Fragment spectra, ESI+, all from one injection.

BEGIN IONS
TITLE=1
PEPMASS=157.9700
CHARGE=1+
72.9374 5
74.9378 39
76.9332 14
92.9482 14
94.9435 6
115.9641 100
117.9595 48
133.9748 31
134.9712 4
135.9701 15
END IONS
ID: Reads as inorganic or metal-containing ion. Confidence 0.80. Observed at 6.1 min.

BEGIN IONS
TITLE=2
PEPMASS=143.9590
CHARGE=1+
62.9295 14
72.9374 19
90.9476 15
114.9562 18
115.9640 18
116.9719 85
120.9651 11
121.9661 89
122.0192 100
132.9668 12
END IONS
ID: Reads as inorganic or metal-containing ion. Confidence 0.80. Observed at 0.1 min.

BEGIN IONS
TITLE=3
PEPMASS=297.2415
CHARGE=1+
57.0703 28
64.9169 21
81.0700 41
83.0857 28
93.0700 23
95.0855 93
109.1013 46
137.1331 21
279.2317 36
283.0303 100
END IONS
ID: Losses from the precursor: H2O to 279.2317. No confident formula. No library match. Observed at 2.7 min.

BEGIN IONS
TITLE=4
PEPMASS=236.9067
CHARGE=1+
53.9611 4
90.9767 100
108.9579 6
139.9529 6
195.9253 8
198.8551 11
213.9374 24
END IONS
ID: Reads as inorganic or metal-containing ion. Confidence 0.65. Observed at 6.1 min.

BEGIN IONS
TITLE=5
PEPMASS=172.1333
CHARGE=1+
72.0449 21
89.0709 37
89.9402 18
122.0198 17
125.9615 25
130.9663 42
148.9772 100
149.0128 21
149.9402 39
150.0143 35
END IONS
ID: Ion formula probably C9H18NO2+. Much of the strong signal is not assigned to this ion. Observed at 10.0 min.

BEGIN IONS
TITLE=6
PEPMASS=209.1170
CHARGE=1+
76.9673 3
84.9599 15
107.0495 8 C7H7O+
124.0667 4
135.0805 100 C9H11O+
143.9970 5
151.0751 5 C9H11O2+
163.1118 5 C11H15O+
167.1067 4 C10H15O2+
209.1165 26 precursor
END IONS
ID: Ion formula C12H17O3+; adduct and structure open. A better scan would help confirm this. Confidence 0.97. Observed at 2.1 min.

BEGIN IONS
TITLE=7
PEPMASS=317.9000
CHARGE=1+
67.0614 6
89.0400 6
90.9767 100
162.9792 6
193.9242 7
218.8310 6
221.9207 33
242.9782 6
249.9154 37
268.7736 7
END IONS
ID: Reads as inorganic or metal-containing ion. Confidence 0.80. Observed at 5.8 min.

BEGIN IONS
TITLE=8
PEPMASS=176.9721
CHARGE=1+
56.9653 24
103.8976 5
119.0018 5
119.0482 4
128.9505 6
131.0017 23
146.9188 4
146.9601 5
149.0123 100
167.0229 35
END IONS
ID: Reads as iron adduct ion (FeC4H6N2ONa+). A better scan would help confirm this. Confidence 0.80. Observed at 6.9 min.

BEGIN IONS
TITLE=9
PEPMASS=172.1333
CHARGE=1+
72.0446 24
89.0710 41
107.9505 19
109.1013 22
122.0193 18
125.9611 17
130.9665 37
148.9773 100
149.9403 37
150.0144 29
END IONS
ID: Ion formula probably C9H18NO2+. Much of the strong signal is not assigned to this ion. Observed at 2.0 min.

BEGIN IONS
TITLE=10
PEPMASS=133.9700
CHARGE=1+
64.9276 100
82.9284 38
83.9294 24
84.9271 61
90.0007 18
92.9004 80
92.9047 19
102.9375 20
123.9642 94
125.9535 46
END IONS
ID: Reads as inorganic or metal-containing ion. Confidence 0.80. Observed at 6.0 min.

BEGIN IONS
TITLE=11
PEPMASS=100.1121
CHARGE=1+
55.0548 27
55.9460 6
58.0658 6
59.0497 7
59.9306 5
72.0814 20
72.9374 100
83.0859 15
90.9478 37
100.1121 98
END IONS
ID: C6H14N+; most likely C6H13N as [M+H]+. No structure assigned. Observed at 0.1 min.

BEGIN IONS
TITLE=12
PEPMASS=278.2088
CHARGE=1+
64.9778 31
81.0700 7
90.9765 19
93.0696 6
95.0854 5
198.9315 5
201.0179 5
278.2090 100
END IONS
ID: No confident formula. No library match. Observed at 10.4 min.

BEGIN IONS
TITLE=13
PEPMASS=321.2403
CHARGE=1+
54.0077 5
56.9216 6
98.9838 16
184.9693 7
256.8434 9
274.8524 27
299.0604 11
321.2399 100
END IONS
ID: Reads as siloxane background ion. A better scan would help confirm this. Confidence 0.93. Observed at 10.5 min.

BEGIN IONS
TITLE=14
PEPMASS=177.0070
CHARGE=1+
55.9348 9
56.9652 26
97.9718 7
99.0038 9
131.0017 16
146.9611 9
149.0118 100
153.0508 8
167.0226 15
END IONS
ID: Reads as metal adduct ion. Confidence 0.58. Observed at 6.7 min.

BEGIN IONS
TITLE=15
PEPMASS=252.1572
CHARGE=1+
54.9257 3
79.0102 4
154.1247 4
193.0841 19 C9H14NaO3+
252.1567 100 precursor
END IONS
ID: Ion formula probably C12H23NNaO3+. Confidence 0.52. Observed at 2.1 min.
Possible structures for C12H23NO3 [M+Na]+ (probability): 0.27 Icaridin, CCC(C)OC(=O)N1CCCCC1CCO | 0.73 something else

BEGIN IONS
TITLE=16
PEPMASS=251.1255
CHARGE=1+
51.0810 6
111.9348 6
193.0838 24 C9H14NaO3+
251.1256 100 precursor
END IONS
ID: Ion formula probably C12H20NaO4+. Confidence 0.88. Observed at 10.0 min.

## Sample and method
Mass spectrometer: Q Exactive
Study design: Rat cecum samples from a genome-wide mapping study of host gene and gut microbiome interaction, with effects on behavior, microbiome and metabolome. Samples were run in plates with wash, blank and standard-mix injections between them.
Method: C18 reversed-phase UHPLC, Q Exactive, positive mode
Run type: blank
Study: SEED - Rat Cecum
